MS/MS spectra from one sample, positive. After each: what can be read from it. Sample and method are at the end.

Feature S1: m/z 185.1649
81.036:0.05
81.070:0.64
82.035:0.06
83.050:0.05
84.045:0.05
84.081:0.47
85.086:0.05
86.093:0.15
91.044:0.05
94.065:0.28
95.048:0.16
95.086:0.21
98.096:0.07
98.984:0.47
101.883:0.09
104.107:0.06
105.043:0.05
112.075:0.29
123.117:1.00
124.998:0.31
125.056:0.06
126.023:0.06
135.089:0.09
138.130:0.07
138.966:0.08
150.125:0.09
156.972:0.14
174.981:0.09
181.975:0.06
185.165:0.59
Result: Tentative composition C10H21N2O+. Observed at 30 s.
Peaks:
185.165: C10H21N2O+ precursor
123.117: C9H15+ (CH6N2O lost)
112.075: C6H10NO+ (C4H11N lost)
104.107: C5H14NO+ (C5H7N lost)
98.096: C6H12N+ (C4H9NO lost)
95.086: C7H11+ (C3H10N2O lost)
95.048: C6H7O+ (C4H14N2 lost)
94.065: C6H8N+ (C4H13NO lost)
84.081: C5H10N+
84.045: C4H6NO+
83.050: C5H7O+
81.070: C6H9+

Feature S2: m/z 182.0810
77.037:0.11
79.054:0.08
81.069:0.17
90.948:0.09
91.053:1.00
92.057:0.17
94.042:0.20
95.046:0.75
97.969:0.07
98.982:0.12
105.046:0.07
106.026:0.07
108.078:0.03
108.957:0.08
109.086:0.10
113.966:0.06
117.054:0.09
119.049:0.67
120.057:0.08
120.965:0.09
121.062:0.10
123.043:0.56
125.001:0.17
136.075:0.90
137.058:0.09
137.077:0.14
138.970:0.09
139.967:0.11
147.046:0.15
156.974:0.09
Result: [M+H]+ of C9H11NO3, probably Tyrosine, NC(Cc1ccc(O)cc1)C(=O)O. Likely class: Carboxylic acids and derivatives. Observed at 31 s.
Chance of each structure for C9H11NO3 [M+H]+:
Tyrosine, NC(Cc1ccc(O)cc1)C(=O)O (86%)
other (14%)
Peaks:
137.058: C8H9O2+ (CH3NO lost)
136.075: C8H10NO+ tyrosine immonium
123.043: C7H7O2+ (C2H5NO lost)
119.049: C8H7O+ (CH5NO2 lost)
117.054: C5H9O3+ (C4H3N lost)
91.053: C7H7+ benzyl/tropylium
81.069: C6H9+
79.054: C6H7+
77.037: C6H5+ phenyl

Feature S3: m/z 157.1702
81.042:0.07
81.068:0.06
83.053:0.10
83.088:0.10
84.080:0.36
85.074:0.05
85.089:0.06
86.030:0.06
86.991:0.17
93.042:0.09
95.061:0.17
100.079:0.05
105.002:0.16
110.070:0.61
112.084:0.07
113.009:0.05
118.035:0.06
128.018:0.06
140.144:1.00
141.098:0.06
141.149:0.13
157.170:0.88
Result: Tentative composition C9H21N2+. Observed at 23 s.
Peaks:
157.170: C9H21N2+ precursor
140.144: C9H18N+ (NH3 lost)
84.080: C5H10N+ (C4H11N lost)

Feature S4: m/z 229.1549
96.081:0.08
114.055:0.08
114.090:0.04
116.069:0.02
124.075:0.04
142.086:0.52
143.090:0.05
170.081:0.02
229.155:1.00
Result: [M]+ of C11H21N2O3; best candidate, uncertain: Tmap, CC(C(=O)N1CCCC1C(=O)[O-])[N+](C)(C)C. Observed at 23 s.
Chance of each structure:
Tmap, CC(C(=O)N1CCCC1C(=O)[O-])[N+](C)(C)C as [M]+ (69%)
C[N+](C)(C)CCC(=O)N1CCCC1C(=O)O as [M]+ (in silico) (3%)
other (28%)
Peaks:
229.155: C11H21N2O3+ precursor
142.086: C7H12NO2+ (C4H9NO lost)
124.075: C7H10NO+
114.090: C6H12NO+
114.055: C5H8NO2+
96.081: C6H10N+

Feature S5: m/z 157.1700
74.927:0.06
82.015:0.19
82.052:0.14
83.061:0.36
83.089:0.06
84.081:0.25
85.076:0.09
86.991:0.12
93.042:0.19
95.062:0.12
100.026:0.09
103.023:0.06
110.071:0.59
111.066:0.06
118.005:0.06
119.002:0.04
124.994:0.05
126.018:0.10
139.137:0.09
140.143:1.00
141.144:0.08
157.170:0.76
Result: Tentative composition C9H21N2+. Observed at 24 s.

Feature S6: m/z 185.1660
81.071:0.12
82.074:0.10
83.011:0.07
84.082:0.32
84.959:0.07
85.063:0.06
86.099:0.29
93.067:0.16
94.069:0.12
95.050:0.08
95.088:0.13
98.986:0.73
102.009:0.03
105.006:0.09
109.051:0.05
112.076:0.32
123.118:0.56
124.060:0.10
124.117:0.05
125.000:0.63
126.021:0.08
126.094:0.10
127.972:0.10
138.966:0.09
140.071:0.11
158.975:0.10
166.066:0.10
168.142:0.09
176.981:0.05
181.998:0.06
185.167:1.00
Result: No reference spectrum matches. Formula: undetermined. Low-mass fragments fit 123.118 C9H15+, 84.082 C5H10N+, 81.071 C6H9+. Possible markers: 84.082 (lysine or pipecolate immonium). Observed at 28 s.

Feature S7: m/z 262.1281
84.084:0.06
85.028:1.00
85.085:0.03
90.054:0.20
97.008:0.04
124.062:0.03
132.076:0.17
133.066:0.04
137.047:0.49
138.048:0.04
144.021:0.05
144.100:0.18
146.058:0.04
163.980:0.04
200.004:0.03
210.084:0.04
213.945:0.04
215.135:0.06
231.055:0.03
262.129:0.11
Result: Ion C11H20NO6+, likely [M+H]+ of C11H19NO6; structure open. This scan alone may not settle the call. Observed at 31 s.
Peaks:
262.129: C11H20NO6+ precursor
133.066: C9H9O+
90.054: C3H8NO2+
85.028: C4H5O2+

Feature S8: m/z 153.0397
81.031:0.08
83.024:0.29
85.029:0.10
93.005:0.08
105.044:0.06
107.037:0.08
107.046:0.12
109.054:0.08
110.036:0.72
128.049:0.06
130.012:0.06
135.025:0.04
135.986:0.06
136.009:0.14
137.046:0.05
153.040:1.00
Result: Ion C5H5N4O2+, likely [M+H]+ of C5H4N4O2; structure open. Observed at 32 s.
Chance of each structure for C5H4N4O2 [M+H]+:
3-hydroxy-7H-purin-6-one, O=c1ncn(O)c2nc[nH]c12 (10%)
Oxypurinol, O=c1nc2[nH][nH]cc-2c(=O)[nH]1 (4%)
other (86%)
Peaks:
153.040: C5H5N4O2+ precursor
110.036: C4H4N3O+ (HNCO lost)
83.024: C3H3N2O+ (C2H2N2O lost)

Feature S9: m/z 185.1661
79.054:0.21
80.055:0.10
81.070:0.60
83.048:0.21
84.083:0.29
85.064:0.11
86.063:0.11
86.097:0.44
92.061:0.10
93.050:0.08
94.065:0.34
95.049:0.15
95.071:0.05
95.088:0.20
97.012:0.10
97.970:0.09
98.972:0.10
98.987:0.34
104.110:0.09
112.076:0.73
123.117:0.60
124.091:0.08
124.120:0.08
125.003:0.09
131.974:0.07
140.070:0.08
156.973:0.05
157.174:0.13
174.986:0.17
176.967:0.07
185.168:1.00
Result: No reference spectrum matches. Candidate ion formulas, none certain: C10H21N2O+, score 0.31. Low-mass fragments fit 123.117 C9H15+, 86.097 C5H12N+. Possible markers: 86.097 (leucine or isoleucine immonium). Observed at 29 s.

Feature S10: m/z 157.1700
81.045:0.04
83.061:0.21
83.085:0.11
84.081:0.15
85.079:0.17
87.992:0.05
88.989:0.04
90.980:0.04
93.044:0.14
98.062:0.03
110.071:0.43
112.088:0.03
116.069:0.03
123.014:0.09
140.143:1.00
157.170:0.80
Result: Tentative composition C9H21N2+. Observed at 17 s.
Peaks:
157.170: C9H21N2+ precursor
140.143: C9H18N+ (NH3 lost)
84.081: C5H10N+ (C4H11N lost)
83.085: C6H11+ (C3H10N2 lost)

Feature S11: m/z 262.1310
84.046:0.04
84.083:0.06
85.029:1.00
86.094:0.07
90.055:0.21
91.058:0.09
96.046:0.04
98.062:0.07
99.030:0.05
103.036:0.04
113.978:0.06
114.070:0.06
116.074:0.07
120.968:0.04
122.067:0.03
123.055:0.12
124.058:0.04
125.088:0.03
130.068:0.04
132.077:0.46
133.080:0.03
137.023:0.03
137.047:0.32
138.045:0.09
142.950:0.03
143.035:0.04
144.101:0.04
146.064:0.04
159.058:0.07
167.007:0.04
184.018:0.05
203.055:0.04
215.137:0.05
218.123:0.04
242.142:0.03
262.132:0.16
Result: Ion C11H20NO6+, likely [M+H]+ of C11H19NO6; structure open. This scan alone may not settle the call. Observed at 28 s.
Peaks:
203.055: C8H11O6+ (C3H9N lost)
144.101: C7H14NO2+
90.055: C3H8NO2+
85.029: C4H5O2+

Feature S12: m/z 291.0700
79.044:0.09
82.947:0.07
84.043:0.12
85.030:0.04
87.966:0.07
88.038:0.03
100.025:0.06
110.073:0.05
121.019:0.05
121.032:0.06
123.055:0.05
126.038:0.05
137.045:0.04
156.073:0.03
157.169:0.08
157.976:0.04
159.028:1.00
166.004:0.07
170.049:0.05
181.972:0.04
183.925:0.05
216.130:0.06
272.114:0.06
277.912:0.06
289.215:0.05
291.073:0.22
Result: [M+Na]+ of C10H12N4O5; best candidate, uncertain: Inosine, O=c1nc[nH]c2c1ncn2C1OC(CO)C(O)C1O. Likely class: Purine nucleosides. This scan alone may not settle the call. Observed at 26 s.
Chance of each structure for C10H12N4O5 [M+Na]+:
Inosine, O=c1nc[nH]c2c1ncn2C1OC(CO)C(O)C1O (69%)
Allopurinol riboside, OCC1OC(n2ncc3c(O)ncnc32)C(O)C1O (4%)
other (27%)
Peaks:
126.038: C2H8NO5+
123.055: C6H7N2O+
85.030: C4H5O2+

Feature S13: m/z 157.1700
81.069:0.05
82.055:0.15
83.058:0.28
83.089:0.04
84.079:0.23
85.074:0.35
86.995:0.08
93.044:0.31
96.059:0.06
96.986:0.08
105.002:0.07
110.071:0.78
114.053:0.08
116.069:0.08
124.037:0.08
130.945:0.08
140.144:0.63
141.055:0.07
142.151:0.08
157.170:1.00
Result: Tentative composition C9H21N2+. This scan alone may not settle the call. Much of the strong signal is not assigned to this ion. Observed at 25 s.

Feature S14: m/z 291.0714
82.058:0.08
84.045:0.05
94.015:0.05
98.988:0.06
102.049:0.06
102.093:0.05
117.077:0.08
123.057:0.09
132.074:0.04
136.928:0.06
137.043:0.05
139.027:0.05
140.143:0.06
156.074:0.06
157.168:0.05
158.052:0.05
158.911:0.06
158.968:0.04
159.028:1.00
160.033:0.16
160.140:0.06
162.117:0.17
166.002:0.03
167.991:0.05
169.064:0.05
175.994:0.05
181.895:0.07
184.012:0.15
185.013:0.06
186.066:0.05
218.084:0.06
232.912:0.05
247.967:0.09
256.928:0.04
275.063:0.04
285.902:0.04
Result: [M+Na]+ of C10H12N4O5; best candidate, uncertain: Inosine, O=c1nc[nH]c2c1ncn2C1OC(CO)C(O)C1O. Likely class: Purine nucleosides. This scan alone may not settle the call. Observed at 28 s.
Chance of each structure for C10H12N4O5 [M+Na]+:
Inosine, O=c1nc[nH]c2c1ncn2C1OC(CO)C(O)C1O (69%)
Allopurinol riboside, OCC1OC(n2ncc3c(O)ncnc32)C(O)C1O (4%)
other (27%)
Peaks:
139.027: C7H4N2Na+
94.015: CH4NO4+
84.045: C4H6NO+

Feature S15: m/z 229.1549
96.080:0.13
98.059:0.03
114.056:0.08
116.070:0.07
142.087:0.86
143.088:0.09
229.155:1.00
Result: [M]+ of C11H21N2O3; best candidate, uncertain: Tmap, CC(C(=O)N1CCCC1C(=O)[O-])[N+](C)(C)C. Observed at 22 s.
Chance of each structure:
Tmap, CC(C(=O)N1CCCC1C(=O)[O-])[N+](C)(C)C as [M]+ (69%)
C[N+](C)(C)CCC(=O)N1CCCC1C(=O)O as [M]+ (in silico) (3%)
other (28%)
Peaks:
229.155: C11H21N2O3+ precursor
142.087: C7H12NO2+ (C4H9NO lost)
116.070: C5H10NO2+
114.056: C5H8NO2+
96.080: C6H10N+

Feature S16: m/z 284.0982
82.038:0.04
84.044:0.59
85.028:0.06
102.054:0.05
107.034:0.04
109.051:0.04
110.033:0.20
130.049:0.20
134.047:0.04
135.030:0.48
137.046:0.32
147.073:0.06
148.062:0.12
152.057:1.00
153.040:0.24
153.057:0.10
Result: Tentatively Guanosine, Nc1nc2c(ncn2C2OC(CO)C(O)C2O)c(=O)[nH]1 or a related isomer (C10H13N5O5, [M+H]+). Likely class: Purine nucleosides. Observed at 32 s.
Peaks:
153.040: C5H5N4O2+
152.057: C5H6N5O+
135.030: C5H3N4O+
130.049: C5H8NO3+
110.033: C4H4N3O+
109.051: C4H5N4+
102.054: C4H8NO2+
85.028: C4H5O2+
84.044: C4H6NO+

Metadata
Organism or sample type: Mus musculus
Mass spectrometer: maXis
Material: heart tissue
Health: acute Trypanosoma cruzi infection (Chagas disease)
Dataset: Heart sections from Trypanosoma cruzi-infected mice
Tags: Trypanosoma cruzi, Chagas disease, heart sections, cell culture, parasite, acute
